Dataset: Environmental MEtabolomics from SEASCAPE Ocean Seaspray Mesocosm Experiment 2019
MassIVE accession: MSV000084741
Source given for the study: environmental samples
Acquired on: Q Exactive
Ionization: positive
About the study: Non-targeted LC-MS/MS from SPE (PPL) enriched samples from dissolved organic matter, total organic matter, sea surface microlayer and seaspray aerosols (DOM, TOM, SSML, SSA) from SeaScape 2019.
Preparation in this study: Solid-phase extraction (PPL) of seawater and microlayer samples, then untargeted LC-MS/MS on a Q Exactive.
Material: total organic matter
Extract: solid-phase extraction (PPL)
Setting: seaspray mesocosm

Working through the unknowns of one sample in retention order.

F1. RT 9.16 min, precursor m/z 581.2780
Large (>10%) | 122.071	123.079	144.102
The ion is C24H46NaO14+. This ion alone may not settle the call.

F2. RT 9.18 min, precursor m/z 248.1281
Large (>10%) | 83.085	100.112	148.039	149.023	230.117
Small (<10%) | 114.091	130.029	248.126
Likely 2-(cyclohexylcarbamoyl)benzoic acid, O=C(O)c1ccccc1C(=O)NC1CCCCC1 (C14H17NO3, [M+H]+). Likely class: Benzene and substituted derivatives.
Chance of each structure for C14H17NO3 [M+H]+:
- 2-(cyclohexylcarbamoyl)benzoic acid, O=C(O)c1ccccc1C(=O)NC1CCCCC1 0.76
- none of these 0.24
Annotated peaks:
- 83.085: C6H11+
- 100.112: C6H14N+
- 148.039: C8H6NO2+
- 149.023: C8H5O3+
- 230.117: C14H16NO2+
- 248.126: C14H18NO3+ precursor

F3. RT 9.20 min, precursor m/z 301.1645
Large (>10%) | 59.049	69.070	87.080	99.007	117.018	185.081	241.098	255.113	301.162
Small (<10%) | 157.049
Fragments with one fitting formula: 157.049 C7H9O4+, 117.018 C4H5O4+, 99.007 C4H3O3+, 87.080 C5H11O+, 69.070 C5H9+, 59.049 C3H7O+. Formula: undetermined. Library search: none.

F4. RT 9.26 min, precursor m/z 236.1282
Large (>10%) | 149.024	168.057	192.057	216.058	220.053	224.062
The ion is C13H18NO3+. A better scan would help confirm this.

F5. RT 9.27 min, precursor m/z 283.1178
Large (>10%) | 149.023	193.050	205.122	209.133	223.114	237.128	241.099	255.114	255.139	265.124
Probably not a sample metabolite as such: calcium adduct ion, CaC9H22N3O3Na+.

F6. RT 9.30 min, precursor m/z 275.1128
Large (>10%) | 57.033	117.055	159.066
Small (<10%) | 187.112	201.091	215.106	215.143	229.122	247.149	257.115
Tentative composition C12H19O7+.
Chance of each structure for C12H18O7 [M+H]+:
- 2,3-diacetyloxypropyl 4-oxopentanoate, CC(=O)CCC(=O)OCC(COC(C)=O)OC(C)=O 0.09
- CC(=O)CCC(=O)OC(COC(C)=O)COC(C)=O (in silico) 0.08
- none of these 0.83
Annotated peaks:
- 57.033: C3H5O+
- 117.055: C5H9O3+
- 159.066: C7H11O4+

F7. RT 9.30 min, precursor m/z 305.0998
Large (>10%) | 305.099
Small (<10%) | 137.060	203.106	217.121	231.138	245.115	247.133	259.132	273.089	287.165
Tentative composition C14H18NaO6+. A better scan would help confirm this.

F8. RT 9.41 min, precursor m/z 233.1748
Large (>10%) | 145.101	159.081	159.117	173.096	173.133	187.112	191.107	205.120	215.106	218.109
Formula: undetermined. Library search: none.

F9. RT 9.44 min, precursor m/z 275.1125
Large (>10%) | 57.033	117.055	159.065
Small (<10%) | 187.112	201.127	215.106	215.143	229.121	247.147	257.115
Tentative composition C12H19O7+.
Chance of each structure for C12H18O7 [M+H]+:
- 2,3-diacetyloxypropyl 4-oxopentanoate, CC(=O)CCC(=O)OCC(COC(C)=O)OC(C)=O 0.09
- CC(=O)CCC(=O)OC(COC(C)=O)COC(C)=O (in silico) 0.08
- none of these 0.83
Annotated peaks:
- 57.033: C3H5O+
- 117.055: C5H9O3+
- 159.065: C7H11O4+

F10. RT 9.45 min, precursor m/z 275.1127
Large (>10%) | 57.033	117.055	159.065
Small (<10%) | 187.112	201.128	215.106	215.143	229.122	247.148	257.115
Tentative composition C12H19O7+.
Chance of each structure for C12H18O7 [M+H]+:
- 2,3-diacetyloxypropyl 4-oxopentanoate, CC(=O)CCC(=O)OCC(COC(C)=O)OC(C)=O 0.09
- CC(=O)CCC(=O)OC(COC(C)=O)COC(C)=O (in silico) 0.08
- none of these 0.83
Annotated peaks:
- 57.033: C3H5O+
- 117.055: C5H9O3+
- 159.065: C7H11O4+

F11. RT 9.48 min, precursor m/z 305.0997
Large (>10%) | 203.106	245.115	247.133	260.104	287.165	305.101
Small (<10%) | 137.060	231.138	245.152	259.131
Tentative composition C14H18NaO6+. A better scan would help confirm this.

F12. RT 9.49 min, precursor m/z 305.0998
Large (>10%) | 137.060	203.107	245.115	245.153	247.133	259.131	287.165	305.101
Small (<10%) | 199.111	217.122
Tentative composition C14H18NaO6+. A better scan would help confirm this.

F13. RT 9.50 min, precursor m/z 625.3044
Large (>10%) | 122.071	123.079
Tentative composition C26H50NaO15+. This ion alone may not settle the call.

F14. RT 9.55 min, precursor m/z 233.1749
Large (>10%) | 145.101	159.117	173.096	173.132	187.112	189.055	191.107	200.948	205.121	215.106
Formula: undetermined. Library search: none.

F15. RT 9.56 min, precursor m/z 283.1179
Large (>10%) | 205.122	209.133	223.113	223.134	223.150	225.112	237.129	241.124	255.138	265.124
Tentative composition C14H19O6+. A better scan would help confirm this.

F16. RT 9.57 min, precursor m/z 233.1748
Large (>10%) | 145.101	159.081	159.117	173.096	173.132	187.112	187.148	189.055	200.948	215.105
Formula: undetermined. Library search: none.

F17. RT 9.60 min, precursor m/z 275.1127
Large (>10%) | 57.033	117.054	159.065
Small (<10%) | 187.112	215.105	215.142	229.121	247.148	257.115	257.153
Tentative composition C12H19O7+.
Chance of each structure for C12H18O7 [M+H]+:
- 2,3-diacetyloxypropyl 4-oxopentanoate, CC(=O)CCC(=O)OCC(COC(C)=O)OC(C)=O 0.09
- CC(=O)CCC(=O)OC(COC(C)=O)COC(C)=O (in silico) 0.08
- none of these 0.83
Annotated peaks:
- 57.033: C3H5O+
- 117.054: C5H9O3+
- 159.065: C7H11O4+

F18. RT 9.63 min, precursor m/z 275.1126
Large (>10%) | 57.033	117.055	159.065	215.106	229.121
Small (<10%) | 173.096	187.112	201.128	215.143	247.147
Tentative composition C12H19O7+.
Chance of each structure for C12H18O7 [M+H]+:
- 2,3-diacetyloxypropyl 4-oxopentanoate, CC(=O)CCC(=O)OCC(COC(C)=O)OC(C)=O 0.09
- CC(=O)CCC(=O)OC(COC(C)=O)COC(C)=O (in silico) 0.08
- none of these 0.83
Annotated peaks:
- 57.033: C3H5O+
- 117.055: C5H9O3+
- 159.065: C7H11O4+

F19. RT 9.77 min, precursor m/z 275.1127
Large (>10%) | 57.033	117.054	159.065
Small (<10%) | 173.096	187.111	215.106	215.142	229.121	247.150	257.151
Tentative composition C12H19O7+.
Chance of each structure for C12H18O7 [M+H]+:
- 2,3-diacetyloxypropyl 4-oxopentanoate, CC(=O)CCC(=O)OCC(COC(C)=O)OC(C)=O 0.09
- CC(=O)CCC(=O)OC(COC(C)=O)COC(C)=O (in silico) 0.08
- none of these 0.83
Annotated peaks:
- 57.033: C3H5O+
- 117.054: C5H9O3+
- 159.065: C7H11O4+

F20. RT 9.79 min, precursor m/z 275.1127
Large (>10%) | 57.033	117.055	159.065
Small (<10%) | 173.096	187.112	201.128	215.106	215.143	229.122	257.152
Tentative composition C12H19O7+.
Chance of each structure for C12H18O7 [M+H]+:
- 2,3-diacetyloxypropyl 4-oxopentanoate, CC(=O)CCC(=O)OCC(COC(C)=O)OC(C)=O 0.09
- CC(=O)CCC(=O)OC(COC(C)=O)COC(C)=O (in silico) 0.08
- none of these 0.83
Annotated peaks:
- 57.033: C3H5O+
- 117.055: C5H9O3+
- 159.065: C7H11O4+

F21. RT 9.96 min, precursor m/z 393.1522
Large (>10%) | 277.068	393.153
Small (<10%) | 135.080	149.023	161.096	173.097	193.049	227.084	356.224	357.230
Tentative composition C18H26NaO8+.
Annotated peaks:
- 135.080: C9H11O+
- 149.023: C8H5O3+
- 161.096: C11H13O+
- 173.097: C12H13O+
- 193.049: C10H9O4+
- 277.068: C12H14NaO6+
- 393.153: C18H26NaO8+ precursor

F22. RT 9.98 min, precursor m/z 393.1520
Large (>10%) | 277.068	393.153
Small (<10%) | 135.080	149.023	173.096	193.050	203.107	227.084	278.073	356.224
Likely formula C18H26O8 ([M+Na]+, ion C18H26NaO8+). Likely class: Benzene and substituted derivatives. A better scan would help confirm this.
Annotated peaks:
- 135.080: C9H11O+
- 149.023: C8H5O3+
- 173.096: C12H13O+
- 193.050: C10H9O4+
- 203.107: C13H15O2+
- 277.068: C12H14NaO6+
- 393.153: C18H26NaO8+ precursor

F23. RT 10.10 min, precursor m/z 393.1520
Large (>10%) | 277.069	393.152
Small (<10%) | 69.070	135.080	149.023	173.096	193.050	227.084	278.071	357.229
Tentative composition C18H26NaO8+.
Annotated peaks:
- 69.070: C5H9+
- 135.080: C9H11O+
- 149.023: C8H5O3+
- 173.096: C12H13O+
- 193.050: C10H9O4+
- 277.069: C12H14NaO6+
- 393.152: C18H26NaO8+ precursor

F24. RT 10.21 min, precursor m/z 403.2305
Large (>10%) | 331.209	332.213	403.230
Likely formula C18H36O8 ([M+Na]+, ion C18H36NaO8+).
Chance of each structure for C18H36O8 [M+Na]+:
- CC(O)COC(C)COC(C)COC(C)COC(C)COCCC(=O)O 0.30
- CCC(C)COCCOCCOCCOCCOCCOCCC(=O)O 0.12
- CC(O)COC(C)COC(C)COC(C)COC(C)COC(C)C(=O)O (in silico) 0.03
- none of these 0.55
Annotated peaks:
- 331.209: C15H32NaO6+
- 403.230: C18H36NaO8+ precursor

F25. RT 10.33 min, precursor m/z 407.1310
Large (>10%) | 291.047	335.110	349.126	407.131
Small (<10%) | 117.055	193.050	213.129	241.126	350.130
Tentative composition C18H24NaO9+.
Annotated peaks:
- 117.055: C5H9O3+
- 291.047: C12H12NaO7+
- 335.110: C15H20NaO7+
- 349.126: C16H22NaO7+
- 407.131: C18H24NaO9+ precursor

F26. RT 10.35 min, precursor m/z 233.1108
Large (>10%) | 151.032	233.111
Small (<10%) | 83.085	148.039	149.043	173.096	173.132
Tentatively N-Cyclohexyl-1,3-benzothiazol-2-amine, c1ccc2sc(NC3CCCCC3)nc2c1 or a related isomer (C13H16N2S, [M+H]+). A better scan would help confirm this.
Chance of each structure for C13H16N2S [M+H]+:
- N-Cyclohexyl-1,3-benzothiazol-2-amine, c1ccc2sc(NC3CCCCC3)nc2c1 0.31
- 3-cyclohexyl-1H-benzimidazole-2-thione, S=c1[nH]c2ccccc2n1C1CCCCC1 0.03
- none of these 0.66
Annotated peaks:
- 151.032: C7H7N2S+
- 233.111: C13H17N2S+ precursor

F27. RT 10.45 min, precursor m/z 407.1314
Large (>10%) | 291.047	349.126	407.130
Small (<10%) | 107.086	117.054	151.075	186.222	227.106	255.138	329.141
Tentative composition C18H24NaO9+. A better scan would help confirm this.
Annotated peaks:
- 107.086: C8H11+
- 117.054: C5H9O3+
- 151.075: C9H11O2+
- 227.106: C15H15O2+
- 255.138: C17H19O2+
- 291.047: C12H12NaO7+
- 349.126: C16H22NaO7+
- 407.130: C18H24NaO9+ precursor

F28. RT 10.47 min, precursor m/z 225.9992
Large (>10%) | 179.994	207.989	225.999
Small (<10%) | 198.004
Likely 2-(1,3-benzothiazol-2-ylsulfanyl)acetic acid, O=C(O)CSc1nc2ccccc2s1 (C9H7NO2S2, [M+H]+). Likely class: Benzothiazoles.
Chance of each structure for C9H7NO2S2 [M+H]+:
- 2-(1,3-benzothiazol-2-ylsulfanyl)acetic acid, O=C(O)CSc1nc2ccccc2s1 0.79
- none of these 0.21
Annotated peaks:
- 179.994: C8H6NS2+
- 198.004: C8H8NOS2+
- 207.989: C9H6NOS2+
- 225.999: C9H8NO2S2+ precursor

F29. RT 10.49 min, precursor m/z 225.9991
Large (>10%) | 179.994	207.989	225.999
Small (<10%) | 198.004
Likely 2-(1,3-benzothiazol-2-ylsulfanyl)acetic acid, O=C(O)CSc1nc2ccccc2s1 (C9H7NO2S2, [M+H]+). Likely class: Benzothiazoles.
Chance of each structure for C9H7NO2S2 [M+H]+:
- 2-(1,3-benzothiazol-2-ylsulfanyl)acetic acid, O=C(O)CSc1nc2ccccc2s1 0.79
- none of these 0.21
Annotated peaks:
- 179.994: C8H6NS2+
- 198.004: C8H8NOS2+
- 207.989: C9H6NOS2+
- 225.999: C9H8NO2S2+ precursor

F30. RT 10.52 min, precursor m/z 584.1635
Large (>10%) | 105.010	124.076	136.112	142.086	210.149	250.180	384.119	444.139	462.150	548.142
Mass differences fit 2 H2O to 548.142. Fragments with one fitting formula: 142.086 C7H12NO2+, 136.112 C9H14N+, 124.076 C7H10NO+. Formula: undetermined. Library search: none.
